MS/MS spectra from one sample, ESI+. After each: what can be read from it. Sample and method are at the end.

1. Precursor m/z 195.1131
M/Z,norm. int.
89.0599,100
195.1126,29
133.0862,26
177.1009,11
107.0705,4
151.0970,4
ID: Tentative composition C10H15N2O2+. The call may need more than this one scan. Elutes at 0.7 min.
Structure candidates for C10H14N2O2 [M+H]+, most likely first: O=C1C2CCCN2C(=O)C2CCCN12: 0.08; Laccarin, CC(O)=C1C(O)=NC2C1=NCCC2C: 0.03; not listed: 0.89

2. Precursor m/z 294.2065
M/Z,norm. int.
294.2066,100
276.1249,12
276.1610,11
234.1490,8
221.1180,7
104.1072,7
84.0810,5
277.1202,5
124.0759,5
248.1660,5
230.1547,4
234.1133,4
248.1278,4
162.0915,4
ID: Composition C17H28NO3+; not identified further. A better scan would help confirm this. Elutes at 0.7 min.
Annotated peaks: 84.0810 C5H10N+; 104.1072 C5H14NO+; 124.0759 C7H10NO+; 162.0915 C10H12NO+; 221.1180 C13H17O3+ (loss of C4H11N); 230.1547 C15H20NO+ (loss of C2H8O2); 234.1490 C14H20NO2+ (loss of C3H8O); 294.2066 precursor

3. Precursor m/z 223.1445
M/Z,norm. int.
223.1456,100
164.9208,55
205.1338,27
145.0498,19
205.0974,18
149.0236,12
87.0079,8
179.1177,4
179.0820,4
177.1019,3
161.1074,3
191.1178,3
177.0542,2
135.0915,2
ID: Tentative composition C12H19N2O2+. Another ion of the same compound would help confirm this. Elutes at 0.7 min.

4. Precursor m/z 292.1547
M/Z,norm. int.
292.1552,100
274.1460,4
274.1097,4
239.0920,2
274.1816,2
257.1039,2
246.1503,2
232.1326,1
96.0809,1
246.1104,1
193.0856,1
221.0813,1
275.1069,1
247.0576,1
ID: Tentative composition C16H22NO4+. Elutes at 0.7 min.

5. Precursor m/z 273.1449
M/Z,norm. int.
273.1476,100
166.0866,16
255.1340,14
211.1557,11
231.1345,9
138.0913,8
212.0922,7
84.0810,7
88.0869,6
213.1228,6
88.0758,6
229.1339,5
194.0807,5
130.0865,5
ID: Precursor loses H2O to 255.1340, C2H2O to 231.1345, C2H4O2 to 213.1228. By mass alone: 166.0866 C9H12NO2+, 138.0913 C8H12NO+, 130.0865 C6H12NO2+, 88.0869 C3H10N3+, 88.0758 C4H10NO+, 84.0810 C5H10N+. Elutes at 0.9 min.

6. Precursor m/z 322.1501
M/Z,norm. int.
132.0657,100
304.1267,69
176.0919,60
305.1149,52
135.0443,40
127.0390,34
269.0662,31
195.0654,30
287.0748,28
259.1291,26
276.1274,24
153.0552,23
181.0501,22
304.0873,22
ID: Tentative composition C13H24NO8+. The call may need more than this one scan. Elutes at 0.9 min.
Annotated peaks: 127.0390 C6H7O3+; 132.0657 C5H10NO3+; 135.0443 C8H7O2+; 153.0552 C8H9O3+; 176.0919 C7H14NO4+; 195.0654 C10H11O4+

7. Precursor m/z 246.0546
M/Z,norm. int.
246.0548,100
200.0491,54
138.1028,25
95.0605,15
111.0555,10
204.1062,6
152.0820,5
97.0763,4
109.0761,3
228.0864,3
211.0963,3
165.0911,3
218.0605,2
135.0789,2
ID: Tentative composition C8H12N3O4S+. A better scan would help confirm this. Elutes at 1.4 min.
Annotated peaks: 95.0605 C5H7N2+; 97.0763 C5H9N2+; 109.0761 C6H9N2+; 111.0555 C5H7N2O+; 138.1028 C7H12N3+; 152.0820 C7H10N3O+ (loss of CH2O3S); 200.0491 C7H10N3O2S+ (loss of CH2O2); 218.0605 C7H12N3O3S+ (loss of CO); 246.0548 precursor

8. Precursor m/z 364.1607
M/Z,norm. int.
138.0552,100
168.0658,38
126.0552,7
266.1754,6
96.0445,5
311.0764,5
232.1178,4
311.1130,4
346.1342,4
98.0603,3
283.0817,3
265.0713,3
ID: Likely formula C15H25NO9 ([M+H]+, ion C15H26NO9+). Elutes at 2.2 min.
Annotated peaks: 96.0445 C5H6NO+; 126.0552 C6H8NO2+; 138.0552 C7H8NO2+; 168.0658 C8H10NO3+; 232.1178 C10H18NO5+; 311.1130 C15H19O7+ (loss of 2 H2O + NH3)

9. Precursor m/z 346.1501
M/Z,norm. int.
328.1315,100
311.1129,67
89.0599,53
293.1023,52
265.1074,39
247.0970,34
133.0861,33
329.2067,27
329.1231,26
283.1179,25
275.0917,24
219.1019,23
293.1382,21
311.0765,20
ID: Likely formula C15H20O8 ([M+NH4]+, ion C15H24NO8+). Elutes at 3.0 min.
Annotated peaks: 89.0599 C4H9O2+; 133.0861 C6H13O3+; 219.1019 C13H15O3+; 247.0970 C14H15O4+ (loss of CH9NO4); 265.1074 C14H17O5+ (loss of CH7NO3); 275.0917 C15H15O5+ (loss of H9NO3); 283.1179 C14H19O6+ (loss of CH5NO2); 293.1023 C15H17O6+ (loss of 2 H2O + NH3); 311.1129 C15H19O7+ (loss of H2O + NH3); 329.1231 C15H21O8+ (loss of NH3)

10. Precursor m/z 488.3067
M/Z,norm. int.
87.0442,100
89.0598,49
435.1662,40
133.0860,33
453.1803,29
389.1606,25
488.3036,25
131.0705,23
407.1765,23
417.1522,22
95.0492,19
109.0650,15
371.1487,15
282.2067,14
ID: Likely formula C21H42O11 ([M+NH4]+, ion C21H46NO11+). A better scan would help confirm this. Elutes at 4.9 min.
Structure candidates, most likely first: OCCOCCOCCOCCOCCOCCOCCOCCOCCOCC1CO1 as [M+NH4]+: 0.10; COCCOCCOCCOCCOCCOCCOCCOCCOCCC(=O)OC as [M+NH4]+: 0.08; NCOCCOCCOCCOCCOCCOCCOCCOCCOCCOCCO as [M+H]+: 0.05; not listed: 0.77
Annotated peaks: 87.0442 C4H7O2+; 89.0598 C4H9O2+; 95.0492 C6H7O+; 109.0650 C7H9O+; 131.0705 C6H11O3+; 133.0860 C6H13O3+; 488.3036 precursor

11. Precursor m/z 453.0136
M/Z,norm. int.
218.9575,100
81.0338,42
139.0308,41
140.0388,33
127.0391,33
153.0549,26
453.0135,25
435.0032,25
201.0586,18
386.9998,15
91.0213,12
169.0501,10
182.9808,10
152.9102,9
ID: Precursor loses H2O to 435.0032. By mass alone: 169.0501 C8H9O4+, 153.0549 C8H9O3+, 127.0391 C6H7O3+, 81.0338 C5H5O+. Elutes at 5.1 min.

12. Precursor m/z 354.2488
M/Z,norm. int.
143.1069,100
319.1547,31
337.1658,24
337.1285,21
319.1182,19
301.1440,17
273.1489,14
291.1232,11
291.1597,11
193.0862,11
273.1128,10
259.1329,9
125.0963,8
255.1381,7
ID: Likely formula C16H32O7 ([M+NH4]+, ion C16H36NO7+). Much of the strong signal is not assigned to this ion. Elutes at 5.1 min.

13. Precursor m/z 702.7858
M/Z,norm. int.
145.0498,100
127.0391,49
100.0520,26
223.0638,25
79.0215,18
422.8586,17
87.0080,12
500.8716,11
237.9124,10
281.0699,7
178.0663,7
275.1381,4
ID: By mass alone: 145.0498 C6H9O4+, 127.0391 C6H7O3+, 87.0080 C3H3O3+. Elutes at 5.2 min.

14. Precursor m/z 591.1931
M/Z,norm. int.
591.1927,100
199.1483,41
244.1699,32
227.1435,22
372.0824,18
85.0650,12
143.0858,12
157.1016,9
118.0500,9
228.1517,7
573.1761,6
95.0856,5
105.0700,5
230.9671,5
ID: By mass alone: 157.1016 C12H13+, 143.0858 C11H11+, 118.0500 C4H8NO3+, 105.0700 C8H9+, 95.0856 C7H11+, 85.0650 C5H9O+. Elutes at 5.6 min.

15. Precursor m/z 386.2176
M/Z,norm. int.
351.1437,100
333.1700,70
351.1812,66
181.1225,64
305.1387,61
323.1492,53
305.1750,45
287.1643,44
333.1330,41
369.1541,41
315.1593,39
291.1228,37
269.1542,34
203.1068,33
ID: Likely formula C19H28O7 ([M+NH4]+, ion C19H32NO7+). Elutes at 6.1 min.
Annotated peaks: 181.1225 C11H17O2+; 203.1068 C13H15O2+; 269.1542 C18H21O2+; 287.1643 C18H23O3+ (loss of CH9NO4); 291.1228 C16H19O5+ (loss of C3H13NO2); 305.1387 C17H21O5+ (loss of C2H11NO2); 305.1750 C18H25O4+ (loss of CH7NO3); 315.1593 C19H23O4+ (loss of H9NO3); 323.1492 C17H23O6+ (loss of C2H9NO); 333.1700 C19H25O5+ (loss of 2 H2O + NH3); 351.1812 C19H27O6+ (loss of H2O + NH3)

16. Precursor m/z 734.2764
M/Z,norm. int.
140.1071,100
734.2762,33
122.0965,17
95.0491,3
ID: By mass alone: 140.1071 C8H14NO+, 122.0965 C8H12N+. Elutes at 6.3 min.

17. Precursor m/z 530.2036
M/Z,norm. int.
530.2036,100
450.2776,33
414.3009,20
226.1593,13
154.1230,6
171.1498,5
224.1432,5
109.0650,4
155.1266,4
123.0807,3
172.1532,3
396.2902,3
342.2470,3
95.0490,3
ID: By mass alone: 171.1498 C9H19N2O+, 154.1230 C9H16NO+, 123.0807 C8H11O+, 109.0650 C7H9O+, 95.0490 C6H7O+. Elutes at 6.5 min.

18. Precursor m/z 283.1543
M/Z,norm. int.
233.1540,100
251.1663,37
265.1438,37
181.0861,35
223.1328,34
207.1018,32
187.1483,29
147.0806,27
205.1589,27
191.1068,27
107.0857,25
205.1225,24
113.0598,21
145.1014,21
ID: Likely formula C15H22O5 ([M+H]+, ion C15H23O5+). Elutes at 6.8 min.
Annotated peaks: 107.0857 C8H11+; 113.0598 C6H9O2+; 145.1014 C11H13+; 147.0806 C10H11O+; 181.0861 C10H13O3+; 187.1483 C14H19+ (loss of CH4O5); 191.1068 C12H15O2+ (loss of C3H8O3); 205.1225 C13H17O2+ (loss of C2H6O3); 205.1589 C14H21O+ (loss of CH2O4); 207.1018 C12H15O3+ (loss of C3H8O2); 223.1328 C13H19O3+ (loss of C2H4O2); 265.1438 C15H21O4+ (loss of H2O)

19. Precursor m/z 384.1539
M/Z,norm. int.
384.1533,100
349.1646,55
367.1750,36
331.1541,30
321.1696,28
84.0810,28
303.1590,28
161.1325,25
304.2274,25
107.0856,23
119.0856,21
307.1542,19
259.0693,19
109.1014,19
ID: By mass alone: 161.1325 C12H17+, 119.0856 C9H11+, 109.1014 C8H13+, 107.0856 C8H11+, 84.0810 C5H10N+. Elutes at 6.8 min.

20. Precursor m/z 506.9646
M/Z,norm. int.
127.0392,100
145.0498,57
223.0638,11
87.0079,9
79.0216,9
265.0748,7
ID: By mass alone: 145.0498 C6H9O4+, 127.0392 C6H7O3+, 87.0079 C3H3O3+. Elutes at 7.0 min.

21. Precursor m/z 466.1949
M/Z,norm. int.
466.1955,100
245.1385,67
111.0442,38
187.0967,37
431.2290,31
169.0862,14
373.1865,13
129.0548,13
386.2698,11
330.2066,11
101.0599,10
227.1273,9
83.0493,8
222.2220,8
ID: Ranked ion formulas (unconfirmed): C23H29N3NaO6+ (78% of fragment height). By mass alone: 169.0862 C9H13O3+, 129.0548 C6H9O3+, 111.0442 C6H7O2+, 101.0599 C5H9O2+, 83.0493 C5H7O+. Elutes at 7.2 min.

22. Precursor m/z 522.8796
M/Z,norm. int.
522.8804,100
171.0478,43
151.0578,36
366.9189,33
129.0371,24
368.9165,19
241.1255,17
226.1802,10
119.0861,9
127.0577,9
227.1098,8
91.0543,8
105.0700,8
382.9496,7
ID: By mass alone: 119.0861 C9H11+, 105.0700 C8H9+, 91.0543 C7H7+. Elutes at 7.2 min.

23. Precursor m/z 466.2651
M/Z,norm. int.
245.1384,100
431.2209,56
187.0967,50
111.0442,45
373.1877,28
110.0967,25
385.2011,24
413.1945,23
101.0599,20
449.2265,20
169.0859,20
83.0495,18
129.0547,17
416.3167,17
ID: By mass alone: 129.0547 C6H9O3+, 111.0442 C6H7O2+, 110.0967 C7H12N+, 101.0599 C5H9O2+, 83.0495 C5H7O+. Elutes at 7.2 min.

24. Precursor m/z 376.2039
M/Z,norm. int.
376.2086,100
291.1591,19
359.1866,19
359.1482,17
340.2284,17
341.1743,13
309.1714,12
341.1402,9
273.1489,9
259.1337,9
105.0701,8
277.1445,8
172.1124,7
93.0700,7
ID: Precursor loses HCl to 340.2284. By mass alone: 172.1124 C12H14N+, 105.0701 C8H9+, 93.0700 C7H9+. Elutes at 7.4 min.

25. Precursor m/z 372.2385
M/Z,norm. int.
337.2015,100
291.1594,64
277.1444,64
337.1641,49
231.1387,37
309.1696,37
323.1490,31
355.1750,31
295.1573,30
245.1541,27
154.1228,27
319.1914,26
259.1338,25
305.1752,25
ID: Tentative composition C19H34NO6+. Elutes at 7.4 min.
Annotated peaks: 154.1228 C9H16NO+; 245.1541 C16H21O2+; 259.1338 C16H19O3+; 277.1444 C16H21O4+ (loss of C3H13NO2); 291.1594 C17H23O4+ (loss of C2H11NO2); 305.1752 C18H25O4+ (loss of CH9NO2); 309.1696 C17H25O5+ (loss of C2H9NO); 319.1914 C19H27O4+ (loss of 2 H2O + NH3); 337.2015 C19H29O5+ (loss of H2O + NH3)

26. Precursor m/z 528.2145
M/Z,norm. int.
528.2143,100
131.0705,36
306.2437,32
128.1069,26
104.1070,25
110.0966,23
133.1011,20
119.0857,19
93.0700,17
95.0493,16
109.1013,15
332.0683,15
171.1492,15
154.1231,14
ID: Ranked ion formulas (unconfirmed): C28H35NO7P+ (95% of fragment height); C25H35N3NaO6S+ (100% of fragment height). The first would be C28H34NO7P as [M+H]+. Under C28H35NO7P+: fragments: 332.0683 C16H15NO5P+, 154.1231 C9H16NO+, 133.1011 C10H13+, 131.0705 C6H11O3+, 128.1069 C7H14NO+, 119.0857 C9H11+, 110.0966 C7H12N+, 109.1013 C8H13+, 104.1070 C5H14NO+, 95.0493 C6H7O+, 93.0700 C7H9+. Elutes at 7.7 min.

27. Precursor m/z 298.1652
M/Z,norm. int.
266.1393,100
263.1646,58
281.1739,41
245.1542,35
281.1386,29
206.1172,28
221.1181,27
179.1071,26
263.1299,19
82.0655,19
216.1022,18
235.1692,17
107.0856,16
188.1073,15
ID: Tentative composition C15H24NO5+. Elutes at 7.8 min.
Annotated peaks: 107.0856 C8H11+; 179.1071 C11H15O2+; 188.1073 C12H14NO+; 206.1172 C12H16NO2+ (loss of C3H8O3); 216.1022 C13H14NO2+ (loss of C2H10O3); 221.1181 C13H17O3+ (loss of C2H7NO2); 266.1393 C14H20NO4+ (loss of CH4O); 281.1386 C15H21O5+ (loss of NH3)

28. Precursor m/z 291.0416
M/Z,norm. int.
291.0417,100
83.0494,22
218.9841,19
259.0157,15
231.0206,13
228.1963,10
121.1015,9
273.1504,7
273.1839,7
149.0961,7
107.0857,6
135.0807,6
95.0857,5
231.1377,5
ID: Ranked ion formulas (unconfirmed): C14H12O5P+ (50% of fragment height). Precursor loses CH4O to 259.0157, C2H4O2 to 231.0206. By mass alone: 83.0494 C5H7O+. Elutes at 8.1 min.

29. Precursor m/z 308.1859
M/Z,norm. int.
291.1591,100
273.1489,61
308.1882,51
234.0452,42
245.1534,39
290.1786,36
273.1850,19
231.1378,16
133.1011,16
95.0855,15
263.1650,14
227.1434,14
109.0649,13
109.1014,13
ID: Precursor loses NH3 to 291.1591, H2O + NH3 to 273.1489, CH3NO to 263.1650. By mass alone: 133.1011 C10H13+, 109.1014 C8H13+, 109.0649 C7H9O+, 95.0855 C7H11+. Elutes at 8.1 min.

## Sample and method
Source given for the study: Ocean Environmental Samples
Acquired on: Q Exactive
Method: Q Exactive LC-MS
Project: 220420 PlumesBlooms EnvMetabOrbi
Tags: Ocean
